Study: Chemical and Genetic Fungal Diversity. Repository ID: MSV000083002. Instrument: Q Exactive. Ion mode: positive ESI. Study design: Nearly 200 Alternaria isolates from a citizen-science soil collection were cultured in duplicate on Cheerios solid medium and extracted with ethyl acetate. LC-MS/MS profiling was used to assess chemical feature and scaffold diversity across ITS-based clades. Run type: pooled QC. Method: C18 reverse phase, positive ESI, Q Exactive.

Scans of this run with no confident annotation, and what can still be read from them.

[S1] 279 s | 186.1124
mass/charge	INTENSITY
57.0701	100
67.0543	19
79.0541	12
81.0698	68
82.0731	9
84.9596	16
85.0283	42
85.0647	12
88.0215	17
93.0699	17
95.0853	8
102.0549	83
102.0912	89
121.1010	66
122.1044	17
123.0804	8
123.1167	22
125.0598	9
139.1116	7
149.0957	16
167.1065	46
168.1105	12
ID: C9H16NO3+; most likely C9H15NO3 as [M+H]+. No structure assigned. Confidence 0.82.
Structure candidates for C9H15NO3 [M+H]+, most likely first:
0.07 CC(=O)CC(=O)NC(=O)CC(C)C (in silico)
0.06 2-methyl-N-(3-oxobutanoyl)butanamide, CCC(C)C(=O)NC(=O)CC(C)=O
0.04 N-(3-oxobutanoyl)pentanamide, CCCCC(=O)NC(=O)CC(C)=O
0.83 something else
Peak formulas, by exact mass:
57.0701 C4H9+
67.0543 C5H7+
79.0541 C6H7+
81.0698 C6H9+
85.0283 C4H5O2+
85.0647 C5H9O+
93.0699 C7H9+ (C2H7NO3 lost)
95.0853 C7H11+ (C2H5NO3 lost)
102.0549 C4H8NO2+ (C5H8O lost)
102.0912 C5H12NO+ (C4H4O2 lost)
123.0804 C8H11O+ (CH5NO2 lost)
125.0598 C7H9O2+ (C2H7NO lost)

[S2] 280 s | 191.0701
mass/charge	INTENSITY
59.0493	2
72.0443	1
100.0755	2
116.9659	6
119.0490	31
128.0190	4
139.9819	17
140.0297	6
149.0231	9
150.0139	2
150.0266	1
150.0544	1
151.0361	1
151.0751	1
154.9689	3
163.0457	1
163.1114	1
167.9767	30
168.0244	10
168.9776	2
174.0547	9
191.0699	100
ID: Composition C11H11O3+; not identified further. This scan alone may not settle the call.

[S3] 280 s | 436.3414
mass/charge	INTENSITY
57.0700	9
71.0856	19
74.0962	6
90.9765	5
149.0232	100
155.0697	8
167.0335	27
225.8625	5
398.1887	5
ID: C26H46NO4+; most likely C26H42O4 as [M+NH4]+. No structure assigned. Class: Benzene and substituted derivatives. Confidence 0.91.
Structure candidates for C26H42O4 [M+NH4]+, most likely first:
0.11 Dinonyl phthalate, CCCCCCCCCOC(=O)c1ccccc1C(=O)OCCCCCCCCC
0.05 Octyl decyl phthalate, CCCCCCCCCCOC(=O)c1ccccc1C(=O)OCCCCCCCC
0.04 1-O-heptyl 2-O-undecyl benzene-1,2-dicarboxylate, CCCCCCCCCCCOC(=O)c1ccccc1C(=O)OCCCCCCC
0.03 bis(2-ethylheptyl) benzene-1,2-dicarboxylate, CCCCCC(CC)COC(=O)c1ccccc1C(=O)OCC(CC)CCCCC
0.77 something else
Peak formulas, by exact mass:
57.0700 C4H9+
71.0856 C5H11+
149.0232 C8H5O3+
155.0697 C8H11O3+
167.0335 C8H7O4+

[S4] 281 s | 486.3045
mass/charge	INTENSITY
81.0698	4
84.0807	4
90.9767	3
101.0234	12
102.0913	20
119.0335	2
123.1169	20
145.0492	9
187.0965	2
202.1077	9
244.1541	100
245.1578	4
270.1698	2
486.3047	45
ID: Tentative composition C25H44NO8+. Confidence 0.73.
Structure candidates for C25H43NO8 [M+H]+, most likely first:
0.11 CC(C)OC(=O)CCC(=O)OCCN1C(C)(C)CC(OC(=O)CCC(=O)OC(C)C)CC1(C)C (in silico)
0.89 something else
Peak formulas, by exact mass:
84.0807 C5H10N+
101.0234 C4H5O3+
102.0913 C5H12NO+
123.1169 C9H15+
145.0492 C6H9O4+
202.1077 C9H16NO4+
244.1541 C12H22NO4+
486.3047 C25H44NO8+ (precursor)

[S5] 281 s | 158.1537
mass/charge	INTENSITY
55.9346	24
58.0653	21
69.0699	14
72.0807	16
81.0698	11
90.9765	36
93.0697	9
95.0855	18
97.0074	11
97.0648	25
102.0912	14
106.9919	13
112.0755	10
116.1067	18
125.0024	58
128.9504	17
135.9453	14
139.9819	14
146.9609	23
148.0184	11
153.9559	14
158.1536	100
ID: Tentative composition C9H20NO+.

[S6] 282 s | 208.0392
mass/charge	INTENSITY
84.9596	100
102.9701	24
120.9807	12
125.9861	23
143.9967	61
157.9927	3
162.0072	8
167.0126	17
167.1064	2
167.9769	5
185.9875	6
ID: Reads as calcium adduct ion (CaC7H10N3O2+). Confidence 0.63.

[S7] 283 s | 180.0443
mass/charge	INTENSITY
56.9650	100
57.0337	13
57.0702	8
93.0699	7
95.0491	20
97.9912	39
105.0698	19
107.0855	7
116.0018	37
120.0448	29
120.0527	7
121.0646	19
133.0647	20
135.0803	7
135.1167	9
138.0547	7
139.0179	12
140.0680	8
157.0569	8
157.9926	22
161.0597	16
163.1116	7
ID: By mass alone: 105.0698 C8H9+, 57.0702 C4H9+, 57.0337 C3H5O+. No formula scored well. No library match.

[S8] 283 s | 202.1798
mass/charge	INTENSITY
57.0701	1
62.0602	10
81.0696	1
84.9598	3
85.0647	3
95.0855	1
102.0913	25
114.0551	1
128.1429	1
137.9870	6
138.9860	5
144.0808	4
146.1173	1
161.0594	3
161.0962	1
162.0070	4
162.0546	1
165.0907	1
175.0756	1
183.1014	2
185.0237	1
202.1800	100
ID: Tentatively 4-Hydroxy-1-(2-hydroxyethyl)-2,2,6,6-tetramethylpiperidine, CC1(C)CC(O)CC(C)(C)N1CCO (C11H23NO2, [M+H]+). Confidence 0.51.
Structure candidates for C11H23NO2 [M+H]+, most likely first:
0.51 4-Hydroxy-1-(2-hydroxyethyl)-2,2,6,6-tetramethylpiperidine, CC1(C)CC(O)CC(C)(C)N1CCO
0.06 1-hydroxy-2,2,6-trimethyl-6-propylpiperidin-4-ol, CCCC1(C)CC(O)CC(C)(C)N1O
0.06 1-(2-hydroxyethyl)-2,2,5,5-tetramethylpiperidin-4-ol, CC1(C)CN(CCO)C(C)(C)CC1O
0.03 1-(methoxymethyl)-2,2,6,6-tetramethylpiperidin-4-ol, COCN1C(C)(C)CC(O)CC1(C)C
0.34 something else
Peak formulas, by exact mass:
57.0701 C4H9+
62.0602 C2H8NO+
81.0696 C6H9+
85.0647 C5H9O+
95.0855 C7H11+
102.0913 C5H12NO+
128.1429 C8H18N+ (C3H6O2 lost)
146.1173 C7H16NO2+ (C4H8 lost)
202.1800 C11H24NO2+ (precursor)

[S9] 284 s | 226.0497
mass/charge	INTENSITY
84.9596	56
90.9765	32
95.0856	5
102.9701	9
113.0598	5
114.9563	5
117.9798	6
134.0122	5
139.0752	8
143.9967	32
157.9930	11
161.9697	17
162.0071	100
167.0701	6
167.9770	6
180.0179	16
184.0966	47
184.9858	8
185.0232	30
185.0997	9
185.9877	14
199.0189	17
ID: No formula scored well. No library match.

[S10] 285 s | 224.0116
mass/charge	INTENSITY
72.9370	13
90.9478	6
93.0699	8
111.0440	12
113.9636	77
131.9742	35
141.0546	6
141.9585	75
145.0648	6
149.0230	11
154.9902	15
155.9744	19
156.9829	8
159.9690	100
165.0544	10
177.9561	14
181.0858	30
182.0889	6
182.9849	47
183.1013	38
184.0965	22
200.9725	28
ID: Reads as iron adduct ion (FeC7H10N3O2+). Confidence 0.90.

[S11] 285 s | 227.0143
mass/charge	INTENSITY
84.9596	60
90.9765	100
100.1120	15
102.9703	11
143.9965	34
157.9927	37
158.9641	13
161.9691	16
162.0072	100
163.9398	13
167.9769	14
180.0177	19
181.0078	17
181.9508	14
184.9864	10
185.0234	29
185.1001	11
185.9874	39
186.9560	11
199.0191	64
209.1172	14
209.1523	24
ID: Losses from the precursor: CO to 199.0191. No formula scored well. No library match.

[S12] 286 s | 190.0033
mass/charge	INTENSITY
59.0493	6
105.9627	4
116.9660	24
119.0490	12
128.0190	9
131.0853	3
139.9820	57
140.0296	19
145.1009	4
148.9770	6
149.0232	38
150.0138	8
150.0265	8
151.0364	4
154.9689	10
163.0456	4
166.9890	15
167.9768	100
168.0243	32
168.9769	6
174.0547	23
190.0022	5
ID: Reads as inorganic or metal-containing ion. Confidence 0.80.

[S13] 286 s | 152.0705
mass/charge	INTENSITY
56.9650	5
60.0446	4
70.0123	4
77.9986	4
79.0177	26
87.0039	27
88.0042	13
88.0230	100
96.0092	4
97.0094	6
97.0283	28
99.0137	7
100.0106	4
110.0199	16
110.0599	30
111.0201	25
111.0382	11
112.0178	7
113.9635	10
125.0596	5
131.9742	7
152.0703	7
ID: C8H10NO2+; most likely C8H9NO2 as [M+H]+. No structure assigned. Some main peaks are unassigned, so the spectrum may be mixed.

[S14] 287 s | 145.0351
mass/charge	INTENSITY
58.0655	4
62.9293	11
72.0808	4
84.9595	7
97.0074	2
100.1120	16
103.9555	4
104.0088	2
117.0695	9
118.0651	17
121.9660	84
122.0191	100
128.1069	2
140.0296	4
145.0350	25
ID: No formula scored well. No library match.

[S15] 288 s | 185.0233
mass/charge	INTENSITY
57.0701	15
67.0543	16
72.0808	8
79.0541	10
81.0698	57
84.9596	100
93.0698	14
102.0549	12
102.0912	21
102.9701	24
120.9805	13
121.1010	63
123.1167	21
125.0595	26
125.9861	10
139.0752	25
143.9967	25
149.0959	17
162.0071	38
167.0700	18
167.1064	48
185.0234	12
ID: Reads as calcium adduct ion (CaC5H9N2O3+). This scan alone may not settle the call. Confidence 0.91.

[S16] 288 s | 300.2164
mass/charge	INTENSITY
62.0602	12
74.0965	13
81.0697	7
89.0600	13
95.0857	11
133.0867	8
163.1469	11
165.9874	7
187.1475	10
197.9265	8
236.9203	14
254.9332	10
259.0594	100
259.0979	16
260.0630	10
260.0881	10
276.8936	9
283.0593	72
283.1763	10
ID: Composition C16H30NO4+; not identified further. This scan alone may not settle the call. Some main peaks are unassigned, so the spectrum may be mixed.

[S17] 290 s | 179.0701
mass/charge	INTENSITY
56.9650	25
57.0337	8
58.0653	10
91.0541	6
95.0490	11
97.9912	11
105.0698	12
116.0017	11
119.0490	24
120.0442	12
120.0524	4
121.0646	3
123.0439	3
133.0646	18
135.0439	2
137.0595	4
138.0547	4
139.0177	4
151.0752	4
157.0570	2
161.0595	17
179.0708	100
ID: C10H11O3+; most likely C10H10O3 as [M+H]+. No structure assigned. Confidence 0.87.
Peak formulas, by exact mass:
57.0337 C3H5O+
91.0541 C7H7+ (C3H4O3 lost)
95.0490 C6H7O+ (C4H4O2 lost)
105.0698 C8H9+ (C2H2O3 lost)
119.0490 C8H7O+ (C2H4O2 lost)
121.0646 C8H9O+ (C2H2O2 lost)
123.0439 C7H7O2+ (C3H4O lost)
133.0646 C9H9O+ (CH2O2 lost)
135.0439 C8H7O2+ (C2H4O lost)
137.0595 C8H9O2+ (C2H2O lost)
151.0752 C9H11O2+ (CO lost)
161.0595 C10H9O2+ (H2O lost)
179.0708 C10H11O3+ (precursor)

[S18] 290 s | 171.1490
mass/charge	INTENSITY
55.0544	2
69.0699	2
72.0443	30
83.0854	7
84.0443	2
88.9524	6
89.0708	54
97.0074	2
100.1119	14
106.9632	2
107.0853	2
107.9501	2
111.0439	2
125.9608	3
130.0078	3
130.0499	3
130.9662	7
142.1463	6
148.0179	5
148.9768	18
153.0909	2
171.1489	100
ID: C9H19N2O+; most likely C9H18N2O as [M+H]+. No structure assigned. Confidence 0.85.
Peak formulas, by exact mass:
72.0443 C3H6NO+ (C6H13N lost)
83.0854 C6H11+ (C3H8N2O lost)
89.0708 C3H9N2O+ (C6H10 lost)
100.1119 C6H14N+ (C3H5NO lost)
171.1489 C9H19N2O+ (precursor)

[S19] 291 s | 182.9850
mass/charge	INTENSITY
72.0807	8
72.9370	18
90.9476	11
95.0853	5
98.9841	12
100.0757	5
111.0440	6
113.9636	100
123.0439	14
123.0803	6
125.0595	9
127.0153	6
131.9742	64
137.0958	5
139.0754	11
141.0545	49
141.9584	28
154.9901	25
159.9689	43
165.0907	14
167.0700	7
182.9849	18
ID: Reads as iron adduct ion (FeC5H7N2O2+). Confidence 0.80.

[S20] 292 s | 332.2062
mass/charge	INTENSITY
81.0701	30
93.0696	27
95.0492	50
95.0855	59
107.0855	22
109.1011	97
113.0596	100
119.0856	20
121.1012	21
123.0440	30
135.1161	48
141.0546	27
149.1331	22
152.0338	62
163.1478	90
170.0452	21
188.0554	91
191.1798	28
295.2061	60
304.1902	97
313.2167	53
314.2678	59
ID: Tentative composition C16H30NO6+. This scan alone may not settle the call. Confidence 0.77.
Peak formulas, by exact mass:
81.0701 C6H9+
93.0696 C7H9+
95.0492 C6H7O+
95.0855 C7H11+
107.0855 C8H11+
109.1011 C8H13+
113.0596 C6H9O2+
119.0856 C9H11+
121.1012 C9H13+
123.0440 C7H7O2+
135.1161 C10H15+
141.0546 C7H9O3+
149.1331 C11H17+
152.0338 C7H6NO3+
163.1478 C12H19+
170.0452 C7H8NO4+
188.0554 C7H10NO5+
191.1798 C14H23+

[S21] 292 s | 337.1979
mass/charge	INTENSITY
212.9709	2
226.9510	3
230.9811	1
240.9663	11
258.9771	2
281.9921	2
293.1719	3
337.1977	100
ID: Composition C17H30NaO5+; not identified further. This scan alone may not settle the call.

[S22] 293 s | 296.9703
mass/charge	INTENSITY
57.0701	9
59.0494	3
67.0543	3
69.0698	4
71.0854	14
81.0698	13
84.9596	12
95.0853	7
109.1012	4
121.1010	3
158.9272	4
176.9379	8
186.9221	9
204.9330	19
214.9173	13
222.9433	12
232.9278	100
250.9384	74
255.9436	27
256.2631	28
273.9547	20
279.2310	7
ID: Reads as inorganic or metal-containing ion. Confidence 0.80.
